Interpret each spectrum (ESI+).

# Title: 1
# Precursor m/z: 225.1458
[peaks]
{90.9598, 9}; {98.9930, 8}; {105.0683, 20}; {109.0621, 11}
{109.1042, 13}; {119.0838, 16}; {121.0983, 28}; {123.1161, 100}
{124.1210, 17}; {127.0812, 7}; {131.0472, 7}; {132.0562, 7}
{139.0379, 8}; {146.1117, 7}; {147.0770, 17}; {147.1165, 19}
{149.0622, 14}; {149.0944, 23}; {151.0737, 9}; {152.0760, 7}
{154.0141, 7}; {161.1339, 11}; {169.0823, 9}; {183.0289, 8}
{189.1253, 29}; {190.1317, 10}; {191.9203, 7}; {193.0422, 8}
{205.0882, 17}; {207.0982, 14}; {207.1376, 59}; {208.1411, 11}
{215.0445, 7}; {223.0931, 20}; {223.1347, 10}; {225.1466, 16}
Ion formula probably C13H21O3+. This scan alone may not settle the call. Confidence 0.73. RT = 2.3 min.
Peaks: 225.1466 precursor; 207.1376 C13H19O2+ (H2O lost); 189.1253 C13H17O+ (2 H2O lost); 151.0737 C9H11O2+ (C4H10O lost); 149.0944 C10H13O+ (C3H8O2 lost); 147.1165 C11H15+ (C2H6O3 lost); 139.0379 C7H7O3+ (C6H14 lost); 123.1161 C9H15+; 119.0838 C9H11+; 105.0683 C8H9+

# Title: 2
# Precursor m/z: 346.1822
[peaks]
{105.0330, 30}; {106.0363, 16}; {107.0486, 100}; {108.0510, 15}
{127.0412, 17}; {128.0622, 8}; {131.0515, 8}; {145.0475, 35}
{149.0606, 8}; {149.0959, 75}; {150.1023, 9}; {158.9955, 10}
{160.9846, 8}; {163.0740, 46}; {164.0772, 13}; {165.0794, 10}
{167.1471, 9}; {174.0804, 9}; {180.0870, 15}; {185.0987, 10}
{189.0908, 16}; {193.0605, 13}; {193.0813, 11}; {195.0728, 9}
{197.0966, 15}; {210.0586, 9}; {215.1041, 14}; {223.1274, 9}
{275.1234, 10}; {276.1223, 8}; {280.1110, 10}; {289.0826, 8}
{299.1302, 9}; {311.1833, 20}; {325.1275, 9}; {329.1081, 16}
Ion C16H28NO7+, likely [M+NH4]+ of C16H24O7; structure open. This scan alone may not settle the call. Confidence 0.75. RT = 2.5 min.
Peaks: 276.1223 C15H18NO4+ (CH10O3 lost); 275.1234 C16H19O4+ (H9NO3 lost); 215.1041 C14H15O2+; 210.0586 C6H12NO7+; 197.0966 C14H13O+; 189.0908 C12H13O2+; 180.0870 C6H14NO5+; 163.0740 C10H11O2+; 149.0959 C10H13O+; 149.0606 C9H9O2+; 145.0475 C6H9O4+; 107.0486 C7H7O+; 105.0330 C7H5O+
Ranked candidates for C16H24O7 [M+NH4]+: Rhododendrin, CC(CCc1ccc(O)cc1)OC1OC(CO)C(O)C(O)C1O 34%; CC(O)CCc1ccc(OC2OC(CO)C(O)C(O)C2O)cc1 13%; none of these 53%

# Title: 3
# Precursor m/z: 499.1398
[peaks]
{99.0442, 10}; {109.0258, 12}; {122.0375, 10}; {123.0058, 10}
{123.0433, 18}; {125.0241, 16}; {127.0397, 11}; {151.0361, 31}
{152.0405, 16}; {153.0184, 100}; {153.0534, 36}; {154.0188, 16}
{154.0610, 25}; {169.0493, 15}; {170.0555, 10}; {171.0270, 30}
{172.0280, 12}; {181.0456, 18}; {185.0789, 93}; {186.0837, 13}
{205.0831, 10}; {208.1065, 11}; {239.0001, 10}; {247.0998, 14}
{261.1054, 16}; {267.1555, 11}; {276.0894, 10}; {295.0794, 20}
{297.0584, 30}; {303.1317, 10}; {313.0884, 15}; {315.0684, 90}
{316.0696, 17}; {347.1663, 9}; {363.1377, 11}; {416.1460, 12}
Ion formula probably C22H27O13+. Confidence 0.58. RT = 2.7 min.
Peaks: 363.1377 C19H23O7+; 315.0684 C13H15O9+; 313.0884 C14H17O8+; 297.0584 C13H13O8+; 295.0794 C14H15O7+; 267.1555 C15H23O4+; 239.0001 C6H7O10+; 205.0831 C12H13O3+; 185.0789 C9H13O4+; 171.0270 C7H7O5+; 169.0493 C8H9O4+; 153.0534 C8H9O3+; 153.0184 C7H5O4+; 127.0397 C6H7O3+; 125.0241 C6H5O3+; 123.0433 C7H7O2+; 99.0442 C5H7O2+
Ranked candidates for C22H26O13 [M+H]+: COc1cc(OC2OC(COC(=O)c3cc(O)c(O)c(O)c3)C(O)C(O)C2O)cc(OC)c1OC 31%; COc1cc(OC)c(OC2OC(COC(=O)c3cc(O)c(O)c(O)c3)C(O)C(O)C2O)c(OC)c1 4%; none of these 65%

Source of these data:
Organism: Homo sapiens
MS platform: maXis
Sample metadata: material: skin swab
Project: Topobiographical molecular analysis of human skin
